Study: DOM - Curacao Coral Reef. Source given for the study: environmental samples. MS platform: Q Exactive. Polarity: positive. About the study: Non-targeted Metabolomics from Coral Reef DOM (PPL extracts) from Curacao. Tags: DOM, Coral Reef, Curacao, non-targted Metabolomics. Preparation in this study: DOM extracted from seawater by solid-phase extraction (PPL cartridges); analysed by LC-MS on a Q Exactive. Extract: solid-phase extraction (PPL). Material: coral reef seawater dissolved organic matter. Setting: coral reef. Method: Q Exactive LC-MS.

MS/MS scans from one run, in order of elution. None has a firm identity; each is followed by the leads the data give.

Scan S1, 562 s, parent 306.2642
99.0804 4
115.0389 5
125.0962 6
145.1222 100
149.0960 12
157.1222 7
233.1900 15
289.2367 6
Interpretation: Best ion formula, uncertain: C16H36NO4+. Estimated probability 0.67.
Peak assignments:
- 99.0804 C6H11O+
- 115.0389 C5H7O3+ (C11H29NO lost)
- 125.0962 C8H13O+ (C8H23NO3 lost)
- 145.1222 C8H17O2+ (C8H19NO2 lost)
- 149.0960 C10H13O+ (C6H23NO3 lost)
- 157.1222 C9H17O2+ (C7H19NO2 lost)
- 289.2367 C16H33O4+ (NH3 lost)

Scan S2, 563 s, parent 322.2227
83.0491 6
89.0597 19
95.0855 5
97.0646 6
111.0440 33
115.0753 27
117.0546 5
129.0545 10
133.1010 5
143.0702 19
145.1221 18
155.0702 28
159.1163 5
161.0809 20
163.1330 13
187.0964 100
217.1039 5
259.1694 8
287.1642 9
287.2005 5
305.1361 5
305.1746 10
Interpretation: C15H32NO6+; most likely C15H28O6 as [M+NH4]+. No structure assigned. Class: Fatty Acyls. Estimated probability 0.98.
Peak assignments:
- 83.0491 C5H7O+
- 89.0597 C4H9O2+
- 95.0855 C7H11+
- 97.0646 C6H9O+
- 111.0440 C6H7O2+
- 115.0753 C6H11O2+
- 117.0546 C5H9O3+
- 129.0545 C6H9O3+ (C9H23NO3 lost)
- 133.1010 C10H13+ (C5H19NO6 lost)
- 143.0702 C7H11O3+ (C8H21NO3 lost)
- 145.1221 C8H17O2+ (C7H15NO4 lost)
- 155.0702 C8H11O3+ (C7H21NO3 lost)
- 159.1163 C12H15+ (C3H17NO6 lost)
- 161.0809 C7H13O4+ (C8H19NO2 lost)
- 163.1330 C8H19O3+ (C7H13NO3 lost)

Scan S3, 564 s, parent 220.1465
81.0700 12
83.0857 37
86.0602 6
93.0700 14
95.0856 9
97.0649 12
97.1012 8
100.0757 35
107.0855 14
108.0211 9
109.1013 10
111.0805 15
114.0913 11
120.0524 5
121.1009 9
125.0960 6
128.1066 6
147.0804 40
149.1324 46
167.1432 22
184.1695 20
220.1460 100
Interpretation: Best ion formula, uncertain: C11H23ClNO+. Estimated probability 0.78.
Peak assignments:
- 81.0700 C6H9+ (C5H14ClNO lost)
- 83.0857 C6H11+ (C5H12ClNO lost)
- 86.0602 C4H8NO+ (C7H15Cl lost)
- 93.0700 C7H9+ (C4H14ClNO lost)
- 95.0856 C7H11+ (C4H12ClNO lost)
- 97.0649 C6H9O+ (C5H14ClN lost)
- 97.1012 C7H13+ (C4H10ClNO lost)
- 100.0757 C5H10NO+ (C6H13Cl lost)
- 107.0855 C8H11+ (C3H12ClNO lost)
- 108.0211 C3H7ClNO+ (C8H16 lost)
- 109.1013 C8H13+ (C3H10ClNO lost)
- 111.0805 C7H11O+ (C4H12ClN lost)
- 114.0913 C6H12NO+ (C5H11Cl lost)
- 128.1066 C7H14NO+ (C4H9Cl lost)
- 184.1695 C11H22NO+ (HCl lost)
- 220.1460 C11H23ClNO+ (precursor)

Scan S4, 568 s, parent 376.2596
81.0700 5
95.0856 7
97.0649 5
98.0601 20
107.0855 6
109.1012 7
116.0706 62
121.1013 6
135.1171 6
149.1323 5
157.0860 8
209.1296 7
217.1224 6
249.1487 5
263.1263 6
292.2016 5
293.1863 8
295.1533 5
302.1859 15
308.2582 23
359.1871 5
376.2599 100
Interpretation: Best ion formula, uncertain: C21H34N3O3+. Estimated probability 0.72.
Peak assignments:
- 81.0700 C6H9+
- 95.0856 C7H11+
- 97.0649 C6H9O+
- 98.0601 C5H8NO+
- 107.0855 C8H11+
- 109.1012 C8H13+
- 116.0706 C5H10NO2+
- 121.1013 C9H13+
- 135.1171 C10H15+
- 149.1323 C11H17+
- 157.0860 C8H13O3+
- 217.1224 C14H17O2+ (C7H17N3O lost)
- 249.1487 C15H21O3+ (C6H13N3 lost)
- 292.2016 C16H26N3O2+ (C5H8O lost)
- 293.1863 C16H25N2O3+ (C5H9N lost)
- 302.1859 C17H24N3O2+ (C4H10O lost)
- 308.2582 C19H34NO2+ (C2N2O lost)
- 376.2599 C21H34N3O3+ (precursor)

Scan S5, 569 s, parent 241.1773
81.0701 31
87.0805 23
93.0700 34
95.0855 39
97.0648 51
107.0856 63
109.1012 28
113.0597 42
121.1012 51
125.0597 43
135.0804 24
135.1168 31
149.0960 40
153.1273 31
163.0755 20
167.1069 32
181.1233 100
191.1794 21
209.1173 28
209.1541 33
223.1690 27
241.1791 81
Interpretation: Ion formula C14H25O3+; adduct and structure open. Estimated probability 0.91.
Peak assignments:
- 81.0701 C6H9+ (C8H16O3 lost)
- 87.0805 C5H11O+ (C9H14O2 lost)
- 93.0700 C7H9+ (C7H16O3 lost)
- 95.0855 C7H11+ (C7H14O3 lost)
- 97.0648 C6H9O+ (C8H16O2 lost)
- 107.0856 C8H11+ (C6H14O3 lost)
- 109.1012 C8H13+ (C6H12O3 lost)
- 113.0597 C6H9O2+ (C8H16O lost)
- 121.1012 C9H13+ (C5H12O3 lost)
- 125.0597 C7H9O2+ (C7H16O lost)
- 135.1168 C10H15+ (C4H10O3 lost)
- 153.1273 C10H17O+ (C4H8O2 lost)
- 167.1069 C10H15O2+ (C4H10O lost)
- 209.1541 C13H21O2+ (CH4O lost)
- 223.1690 C14H23O2+ (H2O lost)
- 241.1791 C14H25O3+ (precursor)

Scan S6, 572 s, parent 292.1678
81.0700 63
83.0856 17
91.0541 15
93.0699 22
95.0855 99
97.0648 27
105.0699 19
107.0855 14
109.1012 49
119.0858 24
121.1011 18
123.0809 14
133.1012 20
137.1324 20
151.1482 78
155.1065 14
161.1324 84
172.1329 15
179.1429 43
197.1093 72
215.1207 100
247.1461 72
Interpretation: Losses from the precursor: CH3NO to 247.1461, C2H8NO4P to 151.1482. Small ions: 172.1329 C9H18NO2+, 161.1324 C12H17+, 155.1065 C9H15O2+, 151.1482 C11H19+, 137.1324 C10H17+, 133.1012 C10H13+, 123.0809 C8H11O+, 121.1011 C9H13+, 119.0858 C9H11+, 109.1012 C8H13+, 107.0855 C8H11+, 105.0699 C8H9+, 97.0648 C6H9O+, 95.0855 C7H11+, 93.0699 C7H9+, 91.0541 C7H7+, 83.0856 C6H11+, 81.0700 C6H9+.

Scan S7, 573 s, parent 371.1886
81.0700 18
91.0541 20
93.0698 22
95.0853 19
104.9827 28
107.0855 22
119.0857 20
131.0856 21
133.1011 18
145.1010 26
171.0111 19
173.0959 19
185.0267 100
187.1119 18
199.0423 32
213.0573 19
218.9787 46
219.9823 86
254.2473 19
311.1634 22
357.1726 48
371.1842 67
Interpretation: Small ions: 145.1010 C11H13+, 133.1011 C10H13+, 131.0856 C10H11+, 119.0857 C9H11+, 107.0855 C8H11+, 95.0853 C7H11+, 93.0698 C7H9+, 91.0541 C7H7+, 81.0700 C6H9+. Commonly read as 91.0541 (benzyl or tropylium), though other structures fit.

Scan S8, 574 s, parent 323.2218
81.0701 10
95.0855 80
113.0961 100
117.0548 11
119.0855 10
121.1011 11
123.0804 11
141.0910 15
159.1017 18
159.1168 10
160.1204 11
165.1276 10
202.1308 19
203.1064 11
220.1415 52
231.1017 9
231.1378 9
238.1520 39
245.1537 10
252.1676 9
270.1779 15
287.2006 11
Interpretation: Best ion formula, uncertain: C19H31O4+. Estimated probability 0.89.
Peak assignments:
- 81.0701 C6H9+
- 95.0855 C7H11+
- 113.0961 C7H13O+
- 117.0548 C5H9O3+
- 119.0855 C9H11+
- 121.1011 C9H13+
- 123.0804 C8H11O+
- 141.0910 C8H13O2+ (C11H18O2 lost)
- 159.1017 C8H15O3+ (C11H16O lost)
- 159.1168 C12H15+ (C7H16O4 lost)
- 165.1276 C11H17O+ (C8H14O3 lost)
- 245.1537 C16H21O2+ (C3H10O2 lost)
- 287.2006 C19H27O2+ (2 H2O lost)

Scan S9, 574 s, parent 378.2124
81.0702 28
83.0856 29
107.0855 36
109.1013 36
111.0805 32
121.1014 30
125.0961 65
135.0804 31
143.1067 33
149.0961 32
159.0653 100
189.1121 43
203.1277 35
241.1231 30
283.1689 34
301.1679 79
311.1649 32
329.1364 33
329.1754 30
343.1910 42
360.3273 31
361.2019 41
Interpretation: C17H32NO8+; most likely C17H28O8 as [M+NH4]+. No structure assigned. This scan alone may not settle the call. Estimated probability 0.93.
Peak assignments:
- 81.0702 C6H9+
- 83.0856 C6H11+
- 107.0855 C8H11+
- 109.1013 C8H13+
- 111.0805 C7H11O+
- 121.1014 C9H13+
- 125.0961 C8H13O+
- 135.0804 C9H11O+
- 143.1067 C8H15O2+
- 149.0961 C10H13O+
- 159.0653 C7H11O4+
- 189.1121 C9H17O4+ (C8H15NO4 lost)
- 203.1277 C10H19O4+ (C7H13NO4 lost)

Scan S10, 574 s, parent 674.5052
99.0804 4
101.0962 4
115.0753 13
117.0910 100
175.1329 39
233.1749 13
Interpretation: [M+NH4]+ of C33H68O12, probably PPG (11), CC(O)COC(C)COC(C)COC(C)COC(C)COC(C)COC(C)COC(C)COC(C)COC(C)COC(C)CO. Class: Organooxygen compounds. Estimated probability 0.71.
Peak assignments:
- 99.0804 C6H11O+
- 101.0962 C6H13O+
- 115.0753 C6H11O2+
- 117.0910 C6H13O2+
- 175.1329 C9H19O3+
- 233.1749 C12H25O4+
Structure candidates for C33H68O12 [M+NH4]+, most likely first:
- PPG (11), CC(O)COC(C)COC(C)COC(C)COC(C)COC(C)COC(C)COC(C)COC(C)COC(C)COC(C)CO 0.71
- something else 0.29

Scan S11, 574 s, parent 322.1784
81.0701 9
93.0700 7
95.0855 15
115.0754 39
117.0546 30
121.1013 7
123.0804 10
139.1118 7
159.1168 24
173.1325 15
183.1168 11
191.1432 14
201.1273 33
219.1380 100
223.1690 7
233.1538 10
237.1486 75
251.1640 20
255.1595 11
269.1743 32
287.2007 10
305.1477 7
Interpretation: Small ions: 173.1325 C13H17+, 159.1168 C12H15+, 139.1118 C9H15O+, 123.0804 C8H11O+, 121.1013 C9H13+, 117.0546 C5H9O3+, 115.0754 C6H11O2+, 95.0855 C7H11+, 93.0700 C7H9+, 81.0701 C6H9+.

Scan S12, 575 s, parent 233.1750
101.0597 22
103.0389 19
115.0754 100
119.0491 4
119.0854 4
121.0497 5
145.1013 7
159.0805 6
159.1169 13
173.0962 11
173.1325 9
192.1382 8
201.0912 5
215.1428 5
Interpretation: C12H25O4+; most likely C12H24O4 as [M+H]+. No structure assigned. Estimated probability 0.86.
Peak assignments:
- 101.0597 C5H9O2+ (C7H16O2 lost)
- 103.0389 C4H7O3+ (C8H18O lost)
- 115.0754 C6H11O2+ (C6H14O2 lost)
- 119.0854 C9H11+ (C3H14O4 lost)
- 121.0497 C4H9O4+ (C8H16 lost)
- 145.1013 C11H13+ (CH12O4 lost)

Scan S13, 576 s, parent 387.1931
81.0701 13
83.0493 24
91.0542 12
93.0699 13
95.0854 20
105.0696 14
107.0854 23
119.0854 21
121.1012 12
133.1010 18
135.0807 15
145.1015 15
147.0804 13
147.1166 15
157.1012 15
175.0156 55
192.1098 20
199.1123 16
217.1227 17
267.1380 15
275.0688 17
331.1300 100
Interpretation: Best ion formula, uncertain: C21H27N2O5+. This scan alone may not settle the call. Estimated probability 0.68.
Peak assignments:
- 81.0701 C6H9+
- 83.0493 C5H7O+
- 91.0542 C7H7+
- 93.0699 C7H9+
- 95.0854 C7H11+
- 105.0696 C8H9+
- 107.0854 C8H11+
- 119.0854 C9H11+
- 121.1012 C9H13+
- 133.1010 C10H13+
- 135.0807 C9H11O+
- 145.1015 C11H13+
- 147.0804 C10H11O+
- 147.1166 C11H15+
- 157.1012 C12H13+
- 199.1123 C14H15O+ (C7H12N2O4 lost)
- 217.1227 C14H17O2+ (C7H10N2O3 lost)
- 267.1380 C18H19O2+ (C3H8N2O3 lost)

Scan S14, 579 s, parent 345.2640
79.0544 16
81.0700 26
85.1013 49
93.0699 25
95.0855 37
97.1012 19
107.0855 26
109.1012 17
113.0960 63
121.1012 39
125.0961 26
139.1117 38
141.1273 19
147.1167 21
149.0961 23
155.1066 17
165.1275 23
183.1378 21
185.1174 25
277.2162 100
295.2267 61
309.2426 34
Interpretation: A weak lead: FA 18:1;O3 methyl ester, C19H36O5, [M+H]+. Estimated probability 0.54.
Peak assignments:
- 79.0544 C6H7+
- 81.0700 C6H9+
- 85.1013 C6H13+
- 93.0699 C7H9+
- 95.0855 C7H11+
- 97.1012 C7H13+
- 107.0855 C8H11+
- 109.1012 C8H13+
- 113.0960 C7H13O+
- 121.1012 C9H13+
- 125.0961 C8H13O+
- 139.1117 C9H15O+
- 141.1273 C9H17O+
- 147.1167 C11H15+ (C8H22O5 lost)
- 149.0961 C10H13O+ (C9H24O4 lost)
- 155.1066 C9H15O2+ (C10H22O3 lost)
- 165.1275 C11H17O+ (C8H20O4 lost)
- 183.1378 C11H19O2+ (C8H18O3 lost)
- 185.1174 C10H17O3+ (C9H20O2 lost)
- 277.2162 C18H29O2+ (CH8O3 lost)
- 295.2267 C18H31O3+ (CH6O2 lost)
- 309.2426 C19H33O3+ (2 H2O lost)

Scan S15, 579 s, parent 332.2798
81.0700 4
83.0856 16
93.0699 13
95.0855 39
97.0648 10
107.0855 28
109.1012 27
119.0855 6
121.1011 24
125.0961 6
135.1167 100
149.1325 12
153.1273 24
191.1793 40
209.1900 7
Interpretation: C18H38NO4+; most likely C18H34O4 as [M+NH4]+. No structure assigned. Estimated probability 0.89.
Peak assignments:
- 81.0700 C6H9+
- 83.0856 C6H11+
- 93.0699 C7H9+
- 95.0855 C7H11+
- 97.0648 C6H9O+
- 107.0855 C8H11+
- 109.1012 C8H13+
- 119.0855 C9H11+
- 121.1011 C9H13+
- 125.0961 C8H13O+
- 135.1167 C10H15+ (C8H23NO4 lost)
- 149.1325 C11H17+ (C7H21NO4 lost)
- 153.1273 C10H17O+ (C8H21NO3 lost)
Structure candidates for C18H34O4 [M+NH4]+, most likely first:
- CC(C)CC(C)(C#CC(C)(CC(C)C)OCCO)OCCO 0.29
- something else 0.71

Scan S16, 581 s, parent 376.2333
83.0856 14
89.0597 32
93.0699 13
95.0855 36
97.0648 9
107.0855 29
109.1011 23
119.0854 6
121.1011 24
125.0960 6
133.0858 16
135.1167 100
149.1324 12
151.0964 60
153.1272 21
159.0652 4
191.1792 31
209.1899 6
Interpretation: C18H34NO7+; most likely C18H30O7 as [M+NH4]+. No structure assigned. Estimated probability 0.84.
Peak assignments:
- 83.0856 C6H11+
- 89.0597 C4H9O2+
- 93.0699 C7H9+
- 95.0855 C7H11+
- 97.0648 C6H9O+
- 107.0855 C8H11+
- 109.1011 C8H13+
- 119.0854 C9H11+
- 121.1011 C9H13+
- 125.0960 C8H13O+
- 133.0858 C6H13O3+
- 135.1167 C10H15+
- 149.1324 C11H17+
- 151.0964 C6H15O4+
- 153.1272 C10H17O+
- 159.0652 C7H11O4+
- 191.1792 C14H23+ (C4H11NO7 lost)
- 209.1899 C14H25O+ (C4H9NO6 lost)

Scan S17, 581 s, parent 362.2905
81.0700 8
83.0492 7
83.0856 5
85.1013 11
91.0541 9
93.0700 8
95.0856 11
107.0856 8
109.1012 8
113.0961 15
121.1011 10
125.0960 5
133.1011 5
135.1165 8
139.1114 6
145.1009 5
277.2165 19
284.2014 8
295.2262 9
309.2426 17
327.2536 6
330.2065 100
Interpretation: Best ion formula, uncertain: C19H40NO5+.

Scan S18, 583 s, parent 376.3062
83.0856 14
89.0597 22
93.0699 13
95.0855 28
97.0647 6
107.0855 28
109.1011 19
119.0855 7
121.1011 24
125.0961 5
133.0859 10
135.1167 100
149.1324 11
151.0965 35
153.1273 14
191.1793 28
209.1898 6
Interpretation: C20H42NO5+; most likely C20H38O5 as [M+NH4]+. No structure assigned. Estimated probability 0.89.
Peak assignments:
- 83.0856 C6H11+
- 93.0699 C7H9+
- 95.0855 C7H11+
- 97.0647 C6H9O+
- 107.0855 C8H11+
- 109.1011 C8H13+
- 119.0855 C9H11+
- 121.1011 C9H13+
- 125.0961 C8H13O+
- 135.1167 C10H15+
- 149.1324 C11H17+
- 151.0965 C6H15O4+
- 153.1273 C10H17O+
- 191.1793 C14H23+ (C6H19NO5 lost)

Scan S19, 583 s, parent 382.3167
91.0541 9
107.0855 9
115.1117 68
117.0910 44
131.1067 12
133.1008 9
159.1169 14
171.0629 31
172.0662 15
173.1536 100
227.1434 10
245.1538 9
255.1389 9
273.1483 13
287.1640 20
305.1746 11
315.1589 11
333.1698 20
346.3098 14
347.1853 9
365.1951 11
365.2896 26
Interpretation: C19H44NO6+; most likely C19H40O6 as [M+NH4]+. No structure assigned. Class: Organooxygen compounds. This scan alone may not settle the call. Estimated probability 0.92.
Peak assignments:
- 91.0541 C7H7+
- 107.0855 C8H11+
- 115.1117 C7H15O+
- 117.0910 C6H13O2+
- 131.1067 C7H15O2+
- 133.1008 C10H13+
- 159.1169 C12H15+
- 173.1536 C10H21O2+
- 365.2896 C19H41O6+ (NH3 lost)
Structure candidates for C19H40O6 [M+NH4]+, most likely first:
- 5,8,11,14-tetramethyl-4,7,10,13,16-pentaoxaicosan-2-ol, CCCCOCC(C)OCC(C)OCC(C)OCC(C)OCC(C)O 0.06
- CCCCOC(C)COC(C)COC(C)COC(C)COC(C)CO 0.04
- something else 0.90

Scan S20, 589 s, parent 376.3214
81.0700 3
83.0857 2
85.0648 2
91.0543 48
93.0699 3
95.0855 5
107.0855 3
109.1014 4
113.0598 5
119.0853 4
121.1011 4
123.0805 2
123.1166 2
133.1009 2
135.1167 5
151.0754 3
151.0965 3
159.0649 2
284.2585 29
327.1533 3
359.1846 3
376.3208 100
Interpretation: C24H42NO2+; most likely C24H42NO2 as [M]+. No structure assigned. Estimated probability 0.88.
Peak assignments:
- 81.0700 C6H9+
- 83.0857 C6H11+
- 85.0648 C5H9O+
- 91.0543 C7H7+
- 93.0699 C7H9+
- 95.0855 C7H11+
- 107.0855 C8H11+
- 109.1014 C8H13+
- 113.0598 C6H9O2+
- 119.0853 C9H11+
- 121.1011 C9H13+
- 123.0805 C8H11O+
- 123.1166 C9H15+
- 133.1009 C10H13+
- 135.1167 C10H15+
- 151.0754 C9H11O2+
- 284.2585 C17H34NO2+ (C7H8 lost)
- 376.3208 C24H42NO2+ (precursor)

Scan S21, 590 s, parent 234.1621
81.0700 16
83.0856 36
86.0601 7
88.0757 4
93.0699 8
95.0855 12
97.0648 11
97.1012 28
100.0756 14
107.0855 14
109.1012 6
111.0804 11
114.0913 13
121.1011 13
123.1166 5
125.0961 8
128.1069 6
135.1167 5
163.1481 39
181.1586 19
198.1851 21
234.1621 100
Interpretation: Best ion formula, uncertain: C12H25ClNO+. Estimated probability 0.79.
Peak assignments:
- 81.0700 C6H9+ (C6H16ClNO lost)
- 83.0856 C6H11+ (C6H14ClNO lost)
- 86.0601 C4H8NO+ (C8H17Cl lost)
- 88.0757 C4H10NO+ (C8H15Cl lost)
- 93.0699 C7H9+ (C5H16ClNO lost)
- 95.0855 C7H11+ (C5H14ClNO lost)
- 97.0648 C6H9O+ (C6H16ClN lost)
- 97.1012 C7H13+ (C5H12ClNO lost)
- 100.0756 C5H10NO+ (C7H15Cl lost)
- 107.0855 C8H11+ (C4H14ClNO lost)
- 109.1012 C8H13+ (C4H12ClNO lost)
- 111.0804 C7H11O+ (C5H14ClN lost)
- 114.0913 C6H12NO+ (C6H13Cl lost)
- 121.1011 C9H13+ (C3H12ClNO lost)
- 123.1166 C9H15+ (C3H10ClNO lost)
- 125.0961 C8H13O+ (C4H12ClN lost)
- 128.1069 C7H14NO+ (C5H11Cl lost)
- 198.1851 C12H24NO+ (HCl lost)
- 234.1621 C12H25ClNO+ (precursor)

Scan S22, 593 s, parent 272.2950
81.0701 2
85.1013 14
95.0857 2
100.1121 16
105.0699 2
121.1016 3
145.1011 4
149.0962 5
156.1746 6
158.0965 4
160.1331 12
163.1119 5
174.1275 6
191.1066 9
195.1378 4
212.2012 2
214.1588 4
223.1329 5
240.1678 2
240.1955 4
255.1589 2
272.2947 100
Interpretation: C17H38NO+; most likely C17H37NO as [M+H]+. No structure assigned.
